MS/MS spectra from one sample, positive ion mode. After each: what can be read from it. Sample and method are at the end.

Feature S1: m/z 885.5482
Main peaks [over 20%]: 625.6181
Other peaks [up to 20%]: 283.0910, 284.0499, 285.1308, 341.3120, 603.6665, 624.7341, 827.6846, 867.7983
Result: The ion is C47H82O13P+. This scan alone may not settle the call. Some main peaks are unassigned, so the spectrum may be mixed. Retention time: 45.6 min.

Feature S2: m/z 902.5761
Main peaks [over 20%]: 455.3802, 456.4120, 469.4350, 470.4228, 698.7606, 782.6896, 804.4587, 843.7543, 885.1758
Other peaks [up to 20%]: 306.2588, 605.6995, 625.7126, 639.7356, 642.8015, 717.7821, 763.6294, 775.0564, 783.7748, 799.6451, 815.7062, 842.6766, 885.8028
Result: Best ion formula, uncertain: C47H85NO13P+. This scan alone may not settle the call. Retention time: 45.3 min.

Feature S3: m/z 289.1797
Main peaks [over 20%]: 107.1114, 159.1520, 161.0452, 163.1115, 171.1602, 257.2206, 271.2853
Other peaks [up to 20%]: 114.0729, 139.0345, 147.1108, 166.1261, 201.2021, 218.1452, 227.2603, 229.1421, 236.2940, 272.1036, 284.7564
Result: Best ion formula, uncertain: C18H25O3+. This ion alone may not settle the call. Some main peaks are unassigned, so the spectrum may be mixed. Retention time: 46.5 min.

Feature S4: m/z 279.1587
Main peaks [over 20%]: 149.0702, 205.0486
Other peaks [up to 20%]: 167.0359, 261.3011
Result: The ion is C16H23O4+. This scan alone may not settle the call. Some main peaks are unassigned, so the spectrum may be mixed. Retention time: 45.6 min.

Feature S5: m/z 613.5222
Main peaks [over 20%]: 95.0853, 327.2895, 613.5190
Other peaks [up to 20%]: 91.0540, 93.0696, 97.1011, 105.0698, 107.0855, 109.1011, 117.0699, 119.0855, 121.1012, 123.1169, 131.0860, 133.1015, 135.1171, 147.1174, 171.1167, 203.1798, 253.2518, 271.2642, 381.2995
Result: Best ion formula, uncertain: C40H69O4+. Retention time: 46.2 min.
Assigned peaks: 613.5190: precursor; 381.2995: C23H41O4+; 327.2895: C20H39O3+; 271.2642: C17H35O2+; 253.2518: C17H33O+; 203.1798: C15H23+; 171.1167: C13H15+; 147.1174: C11H15+; 135.1171: C10H15+; 133.1015: C10H13+; 131.0860: C10H11+; 123.1169: C9H15+; 121.1012: C9H13+; 119.0855: C9H11+; 117.0699: C9H9+; 109.1011: C8H13+; 107.0855: C8H11+; 105.0698: C8H9+; 97.1011: C7H13+; 95.0853: C7H11+; 93.0696: C7H9+; 91.0540: C7H7+

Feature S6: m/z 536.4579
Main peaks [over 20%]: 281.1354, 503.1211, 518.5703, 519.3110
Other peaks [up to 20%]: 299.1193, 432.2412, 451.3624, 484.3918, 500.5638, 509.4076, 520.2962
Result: Likely siloxane background ion. This scan alone may not settle the call. (p = 0.93). Retention time: 45.2 min.

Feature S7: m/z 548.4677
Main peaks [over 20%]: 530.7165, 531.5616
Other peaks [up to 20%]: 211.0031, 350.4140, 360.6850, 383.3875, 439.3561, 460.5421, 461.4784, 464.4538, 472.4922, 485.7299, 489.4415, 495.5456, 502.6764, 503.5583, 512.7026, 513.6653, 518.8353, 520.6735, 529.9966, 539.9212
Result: Best ion formula, uncertain: C34H62NO4+. This scan alone may not settle the call. Some main peaks are unassigned, so the spectrum may be mixed. Retention time: 45.7 min.

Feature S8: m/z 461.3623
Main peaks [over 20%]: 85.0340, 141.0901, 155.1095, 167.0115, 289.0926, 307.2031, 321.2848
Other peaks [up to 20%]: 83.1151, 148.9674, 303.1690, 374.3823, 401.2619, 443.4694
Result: The ion is C29H49O4+. This scan alone may not settle the call. Some main peaks are unassigned, so the spectrum may be mixed. Retention time: 46.5 min.

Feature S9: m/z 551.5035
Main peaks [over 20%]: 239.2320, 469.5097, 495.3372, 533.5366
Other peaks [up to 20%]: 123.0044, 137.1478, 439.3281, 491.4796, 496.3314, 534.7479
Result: The ion is C35H67O4+. This scan alone may not settle the call. Some main peaks are unassigned, so the spectrum may be mixed. Retention time: 46.6 min.

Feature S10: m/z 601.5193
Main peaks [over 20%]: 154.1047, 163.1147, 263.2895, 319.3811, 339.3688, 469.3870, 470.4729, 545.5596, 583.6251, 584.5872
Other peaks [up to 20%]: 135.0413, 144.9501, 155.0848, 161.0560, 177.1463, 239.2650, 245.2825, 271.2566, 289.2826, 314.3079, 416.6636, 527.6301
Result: Best ion formula, uncertain: C39H69O4+. This scan alone may not settle the call. Some main peaks are unassigned, so the spectrum may be mixed. Retention time: 44.9 min.

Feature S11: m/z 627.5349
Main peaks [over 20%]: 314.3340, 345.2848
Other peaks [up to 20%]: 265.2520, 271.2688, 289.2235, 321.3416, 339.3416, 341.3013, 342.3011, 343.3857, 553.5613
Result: Best ion formula, uncertain: C41H71O4+. Some main peaks are unassigned, so the spectrum may be mixed. Retention time: 46.1 min.

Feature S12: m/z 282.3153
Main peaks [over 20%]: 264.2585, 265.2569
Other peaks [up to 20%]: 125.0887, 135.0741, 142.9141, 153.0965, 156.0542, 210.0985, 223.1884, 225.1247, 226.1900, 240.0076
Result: Best ion formula, uncertain: C19H40N+. This scan alone may not settle the call. Some main peaks are unassigned, so the spectrum may be mixed. Retention time: 46.6 min.

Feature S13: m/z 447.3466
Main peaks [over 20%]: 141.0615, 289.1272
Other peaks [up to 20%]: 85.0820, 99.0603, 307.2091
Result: Best ion formula, uncertain: C28H47O4+. This ion alone may not settle the call. Some main peaks are unassigned, so the spectrum may be mixed. Retention time: 46.0 min.

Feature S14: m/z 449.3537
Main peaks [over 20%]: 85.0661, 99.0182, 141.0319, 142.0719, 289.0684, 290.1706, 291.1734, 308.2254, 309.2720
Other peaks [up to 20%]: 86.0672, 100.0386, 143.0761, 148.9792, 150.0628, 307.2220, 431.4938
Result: By mass alone: 100.0386 C4H6NO2+, 99.0182 C3H3N2O2+. Retention time: 45.2 min.

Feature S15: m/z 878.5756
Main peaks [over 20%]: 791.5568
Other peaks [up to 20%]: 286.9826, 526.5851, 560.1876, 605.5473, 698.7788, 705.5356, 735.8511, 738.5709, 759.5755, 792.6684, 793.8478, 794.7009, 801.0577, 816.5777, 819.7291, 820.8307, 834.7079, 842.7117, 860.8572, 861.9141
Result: Best ion formula, uncertain: C45H85NO13P+. This ion alone may not settle the call. (p = 0.64). Retention time: 45.3 min.
Assigned peaks: 816.5777: C44H83NO10P+ loss of CH2O3; 791.5568: C45H77NO10+•

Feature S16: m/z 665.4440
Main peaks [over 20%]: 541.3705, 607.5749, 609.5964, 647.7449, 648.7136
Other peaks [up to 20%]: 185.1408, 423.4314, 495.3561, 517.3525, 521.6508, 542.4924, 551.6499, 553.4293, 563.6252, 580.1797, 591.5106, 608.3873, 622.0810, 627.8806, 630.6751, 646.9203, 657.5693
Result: Ion C39H58FN4O4+, likely [M+H]+ of C39H57FN4O4; structure open. Some main peaks are unassigned, so the spectrum may be mixed. Retention time: 45.1 min.

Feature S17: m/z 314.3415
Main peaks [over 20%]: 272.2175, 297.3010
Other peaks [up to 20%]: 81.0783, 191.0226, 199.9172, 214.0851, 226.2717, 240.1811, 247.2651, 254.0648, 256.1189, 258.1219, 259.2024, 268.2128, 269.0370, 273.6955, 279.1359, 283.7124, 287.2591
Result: Best ion formula, uncertain: C20H44NO+. This scan alone may not settle the call. Retention time: 45.0 min.

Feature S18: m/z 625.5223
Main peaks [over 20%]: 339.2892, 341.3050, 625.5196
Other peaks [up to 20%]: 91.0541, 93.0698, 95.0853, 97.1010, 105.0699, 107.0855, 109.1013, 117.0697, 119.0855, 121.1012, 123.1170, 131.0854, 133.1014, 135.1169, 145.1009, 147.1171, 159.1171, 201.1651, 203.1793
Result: Best ion formula, uncertain: C41H69O4+. This scan alone may not settle the call. (p = 0.66). Retention time: 46.2 min.
Assigned peaks: 625.5196: precursor; 341.3050: C21H41O3+; 339.2892: C21H39O3+; 203.1793: C15H23+; 159.1171: C12H15+; 147.1171: C11H15+; 145.1009: C11H13+; 135.1169: C10H15+; 133.1014: C10H13+; 131.0854: C10H11+; 123.1170: C9H15+; 121.1012: C9H13+; 119.0855: C9H11+; 117.0697: C9H9+; 109.1013: C8H13+; 107.0855: C8H11+; 105.0699: C8H9+; 97.1010: C7H13+; 95.0853: C7H11+; 93.0698: C7H9+; 91.0541: C7H7+

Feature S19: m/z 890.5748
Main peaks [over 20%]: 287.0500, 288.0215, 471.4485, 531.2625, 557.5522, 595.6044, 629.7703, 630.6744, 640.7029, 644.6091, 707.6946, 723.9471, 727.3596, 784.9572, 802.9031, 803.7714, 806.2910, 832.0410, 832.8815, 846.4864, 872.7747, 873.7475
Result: Best ion formula, uncertain: C46H85NO13P+. This ion alone may not settle the call. Some main peaks are unassigned, so the spectrum may be mixed. Retention time: 46.6 min.

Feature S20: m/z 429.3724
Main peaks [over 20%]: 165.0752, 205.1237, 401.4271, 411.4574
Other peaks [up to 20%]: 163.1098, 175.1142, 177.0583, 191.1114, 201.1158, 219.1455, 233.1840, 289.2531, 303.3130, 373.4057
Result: The ion is C29H49O2+. This scan alone may not settle the call. Some main peaks are unassigned, so the spectrum may be mixed. Retention time: 45.9 min.

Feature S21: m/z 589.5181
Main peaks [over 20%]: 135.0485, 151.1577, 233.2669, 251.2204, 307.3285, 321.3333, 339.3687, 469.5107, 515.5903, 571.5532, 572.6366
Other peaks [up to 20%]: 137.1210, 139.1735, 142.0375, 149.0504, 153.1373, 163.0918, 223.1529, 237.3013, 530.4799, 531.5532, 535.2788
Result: The ion is C38H69O4+. This scan alone may not settle the call. Some main peaks are unassigned, so the spectrum may be mixed. Retention time: 45.6 min.

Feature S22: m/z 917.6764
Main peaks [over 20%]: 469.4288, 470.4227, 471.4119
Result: Best ion formula, uncertain: C53H94N2O8P+. This scan alone may not settle the call. (p = 0.69). Retention time: 45.9 min.

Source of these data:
Species: Homo sapiens
Instrument: LTQ Orbitrap Velos
Preparation in this study: MPLEx chloroform/methanol extraction of cells; lipid (organic) phase dried and analysed by LC-MS/MS on an LTQ Orbitrap Velos, HSS T3 column, positive mode.
Sample: time: 24 h; material: primary lung fibroblasts; method: lipidomics LC-MS/MS, positive mode, HSS T3, LTQ Orbitrap Velos; treatment: icMERS-CoV infection
Data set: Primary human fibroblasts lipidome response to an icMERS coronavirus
